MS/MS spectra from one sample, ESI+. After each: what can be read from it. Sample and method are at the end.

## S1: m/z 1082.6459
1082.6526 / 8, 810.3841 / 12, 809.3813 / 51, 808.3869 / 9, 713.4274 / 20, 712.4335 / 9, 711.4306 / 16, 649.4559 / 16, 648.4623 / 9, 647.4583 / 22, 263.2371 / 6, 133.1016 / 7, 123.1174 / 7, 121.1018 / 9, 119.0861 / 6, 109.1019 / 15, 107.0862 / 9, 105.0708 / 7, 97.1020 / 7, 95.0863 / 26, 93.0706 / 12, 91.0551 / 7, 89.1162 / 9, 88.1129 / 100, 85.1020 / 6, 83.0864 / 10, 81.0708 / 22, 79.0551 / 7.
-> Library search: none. No confident formula. By mass alone: 123.1174 C9H15+, 121.1018 C9H13+, 119.0861 C9H11+, 109.1019 C8H13+, 107.0862 C8H11+, 105.0708 C8H9+, 97.1020 C7H13+, 95.0863 C7H11+, 93.0706 C7H9+, 91.0551 C7H7+, 88.1129 C5H14N+, 85.1020 C6H13+, 83.0864 C6H11+, 81.0708 C6H9+, 79.0551 C6H7+. Elutes at 933 s.

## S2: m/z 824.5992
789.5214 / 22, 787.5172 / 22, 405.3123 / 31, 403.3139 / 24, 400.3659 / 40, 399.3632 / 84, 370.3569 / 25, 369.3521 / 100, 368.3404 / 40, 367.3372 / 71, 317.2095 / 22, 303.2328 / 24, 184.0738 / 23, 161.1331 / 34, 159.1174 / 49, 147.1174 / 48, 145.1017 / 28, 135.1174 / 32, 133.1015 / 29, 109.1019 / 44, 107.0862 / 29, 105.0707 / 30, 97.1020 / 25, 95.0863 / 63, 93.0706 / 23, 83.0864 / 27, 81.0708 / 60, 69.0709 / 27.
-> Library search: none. No confident formula. By mass alone: 109.1019 C8H13+, 107.0862 C8H11+, 105.0707 C8H9+, 97.1020 C7H13+, 95.0863 C7H11+, 93.0706 C7H9+, 83.0864 C6H11+, 81.0708 C6H9+, 69.0709 C5H9+. Elutes at 935 s.

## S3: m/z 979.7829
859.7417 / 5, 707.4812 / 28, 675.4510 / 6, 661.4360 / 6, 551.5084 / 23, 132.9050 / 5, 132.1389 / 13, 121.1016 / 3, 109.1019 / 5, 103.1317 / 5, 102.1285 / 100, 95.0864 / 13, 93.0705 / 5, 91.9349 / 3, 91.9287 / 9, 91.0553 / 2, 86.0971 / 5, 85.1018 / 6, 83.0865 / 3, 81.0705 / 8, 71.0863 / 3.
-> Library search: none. No confident formula. By mass alone: 132.1389 C7H18NO+, 109.1019 C8H13+, 102.1285 C6H16N+, 95.0864 C7H11+, 85.1018 C6H13+, 81.0705 C6H9+. Elutes at 935 s.

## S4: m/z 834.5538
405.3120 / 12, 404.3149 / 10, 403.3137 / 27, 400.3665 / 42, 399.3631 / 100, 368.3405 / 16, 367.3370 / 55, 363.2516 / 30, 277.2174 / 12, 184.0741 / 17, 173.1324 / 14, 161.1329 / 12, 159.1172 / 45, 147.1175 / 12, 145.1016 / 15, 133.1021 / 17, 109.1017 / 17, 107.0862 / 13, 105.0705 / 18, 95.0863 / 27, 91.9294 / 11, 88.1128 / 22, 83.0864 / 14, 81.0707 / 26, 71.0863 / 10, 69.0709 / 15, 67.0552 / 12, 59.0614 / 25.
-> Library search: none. No confident formula. By mass alone: 147.1175 C11H15+, 133.1021 C10H13+, 109.1017 C8H13+, 107.0862 C8H11+, 105.0705 C8H9+, 95.0863 C7H11+, 88.1128 C5H14N+, 83.0864 C6H11+, 81.0707 C6H9+, 71.0863 C5H11+, 69.0709 C5H9+, 67.0552 C5H7+, 59.0614 C2H7N2+. Elutes at 937 s.

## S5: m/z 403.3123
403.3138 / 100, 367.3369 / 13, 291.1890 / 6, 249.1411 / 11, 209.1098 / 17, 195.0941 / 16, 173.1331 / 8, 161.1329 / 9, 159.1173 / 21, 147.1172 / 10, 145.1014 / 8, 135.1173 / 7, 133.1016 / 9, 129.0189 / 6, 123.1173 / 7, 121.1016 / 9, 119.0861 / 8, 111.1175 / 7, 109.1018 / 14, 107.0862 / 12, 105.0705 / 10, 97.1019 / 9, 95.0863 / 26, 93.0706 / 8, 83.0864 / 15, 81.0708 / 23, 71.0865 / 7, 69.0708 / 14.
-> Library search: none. Ranked ion formulas (unconfirmed): C28H39N2+ (score 0.36, explains 95%). Losses from the precursor: HCl to 367.3369. By mass alone: 119.0861 C9H11+, 111.1175 C8H15+, 109.1018 C8H13+, 107.0862 C8H11+, 105.0705 C8H9+, 97.1019 C7H13+, 95.0863 C7H11+, 93.0706 C7H9+, 83.0864 C6H11+, 81.0708 C6H9+, 71.0865 C5H11+, 69.0708 C5H9+. Elutes at 938 s.

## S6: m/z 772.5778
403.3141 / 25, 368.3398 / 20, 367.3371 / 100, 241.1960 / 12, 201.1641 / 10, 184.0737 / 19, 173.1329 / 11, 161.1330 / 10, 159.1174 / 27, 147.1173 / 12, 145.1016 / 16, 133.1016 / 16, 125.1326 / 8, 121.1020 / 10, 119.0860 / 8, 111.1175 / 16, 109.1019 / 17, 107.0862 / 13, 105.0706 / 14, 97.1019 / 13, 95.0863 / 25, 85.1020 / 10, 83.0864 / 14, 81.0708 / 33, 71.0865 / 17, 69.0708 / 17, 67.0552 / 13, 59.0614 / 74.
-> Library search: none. No confident formula. By mass alone: 125.1326 C9H17+, 121.1020 C9H13+, 111.1175 C8H15+, 109.1019 C8H13+, 107.0862 C8H11+, 105.0706 C8H9+, 97.1019 C7H13+, 95.0863 C7H11+, 85.1020 C6H13+, 83.0864 C6H11+, 81.0708 C6H9+, 71.0865 C5H11+, 69.0708 C5H9+, 67.0552 C5H7+, 59.0614 C2H7N2+. Elutes at 939 s.

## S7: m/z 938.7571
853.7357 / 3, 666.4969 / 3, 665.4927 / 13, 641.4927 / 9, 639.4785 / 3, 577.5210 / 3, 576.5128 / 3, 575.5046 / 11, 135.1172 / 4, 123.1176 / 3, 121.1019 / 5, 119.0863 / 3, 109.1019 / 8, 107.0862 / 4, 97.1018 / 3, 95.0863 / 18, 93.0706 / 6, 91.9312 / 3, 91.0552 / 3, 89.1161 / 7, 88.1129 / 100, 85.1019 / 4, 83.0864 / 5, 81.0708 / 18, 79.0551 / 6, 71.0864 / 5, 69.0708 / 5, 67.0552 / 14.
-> Ion formula probably C62H100NO5+. This ion alone may not settle the call. (p = 0.52). Elutes at 940 s.
Peak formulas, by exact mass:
  m/z 67.0552 C5H7+
  m/z 69.0708 C5H9+
  m/z 71.0864 C5H11+
  m/z 79.0551 C6H7+
  m/z 81.0708 C6H9+
  m/z 83.0864 C6H11+
  m/z 88.1129 C5H14N+
  m/z 93.0706 C7H9+
  m/z 95.0863 C7H11+
  m/z 109.1019 C8H13+
  m/z 121.1019 C9H13+
  m/z 135.1172 C10H15+
  m/z 575.5046 C37H67O4+
  m/z 641.4927 C44H65O3+
  m/z 665.4927 C46H65O3+

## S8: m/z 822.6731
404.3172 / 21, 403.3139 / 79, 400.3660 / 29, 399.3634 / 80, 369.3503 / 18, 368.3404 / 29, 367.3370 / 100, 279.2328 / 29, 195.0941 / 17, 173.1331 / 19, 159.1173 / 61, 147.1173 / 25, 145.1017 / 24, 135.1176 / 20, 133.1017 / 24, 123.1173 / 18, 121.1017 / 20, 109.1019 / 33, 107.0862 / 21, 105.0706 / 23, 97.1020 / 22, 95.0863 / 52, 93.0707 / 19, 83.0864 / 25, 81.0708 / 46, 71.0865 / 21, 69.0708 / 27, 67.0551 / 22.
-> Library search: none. No confident formula. By mass alone: 135.1176 C10H15+, 133.1017 C10H13+, 123.1173 C9H15+, 121.1017 C9H13+, 109.1019 C8H13+, 107.0862 C8H11+, 105.0706 C8H9+, 97.1020 C7H13+, 95.0863 C7H11+, 93.0707 C7H9+, 83.0864 C6H11+, 81.0708 C6H9+, 71.0865 C5H11+, 69.0708 C5H9+, 67.0551 C5H7+. Elutes at 940 s.

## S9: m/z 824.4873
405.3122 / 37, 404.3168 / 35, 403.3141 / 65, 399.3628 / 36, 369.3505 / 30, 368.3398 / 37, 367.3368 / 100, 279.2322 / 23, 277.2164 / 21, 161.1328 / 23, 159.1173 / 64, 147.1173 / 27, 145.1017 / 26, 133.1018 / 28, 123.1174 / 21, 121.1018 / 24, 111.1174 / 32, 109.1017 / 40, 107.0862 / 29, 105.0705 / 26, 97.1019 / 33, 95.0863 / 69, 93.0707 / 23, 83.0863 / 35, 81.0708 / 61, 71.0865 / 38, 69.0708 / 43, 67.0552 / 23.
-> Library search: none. No confident formula. By mass alone: 133.1018 C10H13+, 123.1174 C9H15+, 121.1018 C9H13+, 111.1174 C8H15+, 109.1017 C8H13+, 107.0862 C8H11+, 105.0705 C8H9+, 97.1019 C7H13+, 95.0863 C7H11+, 93.0707 C7H9+, 83.0863 C6H11+, 81.0708 C6H9+, 71.0865 C5H11+, 69.0708 C5H9+, 67.0552 C5H7+. Elutes at 941 s.

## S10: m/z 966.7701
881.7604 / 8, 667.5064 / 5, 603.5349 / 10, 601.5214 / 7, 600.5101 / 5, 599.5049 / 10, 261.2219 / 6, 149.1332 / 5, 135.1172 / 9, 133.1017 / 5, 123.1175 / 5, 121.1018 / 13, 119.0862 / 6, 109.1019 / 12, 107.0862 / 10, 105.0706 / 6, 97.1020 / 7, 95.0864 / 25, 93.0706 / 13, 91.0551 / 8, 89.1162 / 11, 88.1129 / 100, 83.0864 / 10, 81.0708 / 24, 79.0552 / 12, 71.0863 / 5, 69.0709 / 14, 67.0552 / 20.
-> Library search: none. No confident formula. By mass alone: 123.1175 C9H15+, 121.1018 C9H13+, 119.0862 C9H11+, 109.1019 C8H13+, 107.0862 C8H11+, 105.0706 C8H9+, 97.1020 C7H13+, 95.0864 C7H11+, 93.0706 C7H9+, 91.0551 C7H7+, 88.1129 C5H14N+, 83.0864 C6H11+, 81.0708 C6H9+, 79.0552 C6H7+, 69.0709 C5H9+, 67.0552 C5H7+. Elutes at 942 s.

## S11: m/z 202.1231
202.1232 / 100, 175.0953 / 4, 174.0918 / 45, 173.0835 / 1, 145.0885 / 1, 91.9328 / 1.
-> Tentatively 6-ethoxy-2,4-dimethylquinoline, CCOc1ccc2nc(C)cc(C)c2c1 (C13H15NO, [M+H]+). (p = 0.66). Elutes at 943 s.
Chance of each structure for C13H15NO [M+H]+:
  6-ethoxy-2,4-dimethylquinoline, CCOc1ccc2nc(C)cc(C)c2c1 0.66
  something else 0.34
Peak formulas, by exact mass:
  m/z 174.0918 C11H12NO+ (loss of C2H4)
  m/z 202.1232 C13H16NO+ (precursor)

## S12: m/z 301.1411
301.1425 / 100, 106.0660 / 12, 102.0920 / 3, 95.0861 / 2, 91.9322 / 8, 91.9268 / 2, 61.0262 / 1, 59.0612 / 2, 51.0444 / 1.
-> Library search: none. No confident formula. By mass alone: 106.0660 C7H8N+, 95.0861 C7H11+, 59.0612 C2H7N2+. Elutes at 944 s.

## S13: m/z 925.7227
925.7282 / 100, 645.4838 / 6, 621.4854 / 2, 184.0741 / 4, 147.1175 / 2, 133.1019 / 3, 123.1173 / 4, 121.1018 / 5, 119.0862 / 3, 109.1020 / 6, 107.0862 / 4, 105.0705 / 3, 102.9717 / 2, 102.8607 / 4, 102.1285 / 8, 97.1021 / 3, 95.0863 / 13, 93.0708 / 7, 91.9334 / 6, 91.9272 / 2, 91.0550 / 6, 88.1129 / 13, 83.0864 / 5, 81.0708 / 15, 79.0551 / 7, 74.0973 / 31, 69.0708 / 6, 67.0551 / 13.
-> The ion is C59H98NaO6+. Class: Glycerolipids. (p = 0.97). Elutes at 945 s.
Peak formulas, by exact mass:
  m/z 67.0551 C5H7+
  m/z 69.0708 C5H9+
  m/z 79.0551 C6H7+
  m/z 81.0708 C6H9+
  m/z 83.0864 C6H11+
  m/z 91.0550 C7H7+
  m/z 93.0708 C7H9+
  m/z 95.0863 C7H11+
  m/z 97.1021 C7H13+
  m/z 105.0705 C8H9+
  m/z 107.0862 C8H11+
  m/z 109.1020 C8H13+
  m/z 119.0862 C9H11+
  m/z 121.1018 C9H13+
  m/z 123.1173 C9H15+
  m/z 133.1019 C10H13+
  m/z 147.1175 C11H15+
  m/z 621.4854 C39H66NaO4+
  m/z 925.7282 C59H98NaO6+ (precursor)

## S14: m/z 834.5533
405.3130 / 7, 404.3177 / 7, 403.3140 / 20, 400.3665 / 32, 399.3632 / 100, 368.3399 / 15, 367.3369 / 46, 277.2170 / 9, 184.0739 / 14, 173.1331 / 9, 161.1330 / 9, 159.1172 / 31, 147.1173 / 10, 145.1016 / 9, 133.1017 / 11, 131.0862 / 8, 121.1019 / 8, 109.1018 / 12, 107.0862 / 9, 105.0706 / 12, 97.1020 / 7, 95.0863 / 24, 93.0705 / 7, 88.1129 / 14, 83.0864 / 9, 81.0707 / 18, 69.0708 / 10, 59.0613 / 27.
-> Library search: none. No confident formula. By mass alone: 133.1017 C10H13+, 131.0862 C10H11+, 121.1019 C9H13+, 109.1018 C8H13+, 107.0862 C8H11+, 105.0706 C8H9+, 97.1020 C7H13+, 95.0863 C7H11+, 93.0705 C7H9+, 88.1129 C5H14N+, 83.0864 C6H11+, 81.0707 C6H9+, 69.0708 C5H9+, 59.0613 C2H7N2+. Elutes at 946 s.

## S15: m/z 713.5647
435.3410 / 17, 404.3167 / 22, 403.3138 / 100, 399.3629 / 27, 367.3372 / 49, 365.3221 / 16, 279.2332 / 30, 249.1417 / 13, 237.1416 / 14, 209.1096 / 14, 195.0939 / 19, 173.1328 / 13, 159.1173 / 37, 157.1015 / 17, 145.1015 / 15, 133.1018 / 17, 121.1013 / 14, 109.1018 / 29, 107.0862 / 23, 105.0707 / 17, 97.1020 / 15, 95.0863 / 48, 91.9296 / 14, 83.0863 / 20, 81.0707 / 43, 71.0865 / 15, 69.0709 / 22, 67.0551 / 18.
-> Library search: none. No confident formula. By mass alone: 133.1018 C10H13+, 109.1018 C8H13+, 107.0862 C8H11+, 105.0707 C8H9+, 97.1020 C7H13+, 95.0863 C7H11+, 83.0863 C6H11+, 81.0707 C6H9+, 71.0865 C5H11+, 69.0709 C5H9+, 67.0551 C5H7+. Elutes at 947 s.

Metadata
Species: Homo sapiens
Instrument: Q-Exactive
Preparation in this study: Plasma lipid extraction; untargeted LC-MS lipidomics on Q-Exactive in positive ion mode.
Material: plasma
Clinical group: normal control
Method: positive mode LC-MS, Q-Exactive
Data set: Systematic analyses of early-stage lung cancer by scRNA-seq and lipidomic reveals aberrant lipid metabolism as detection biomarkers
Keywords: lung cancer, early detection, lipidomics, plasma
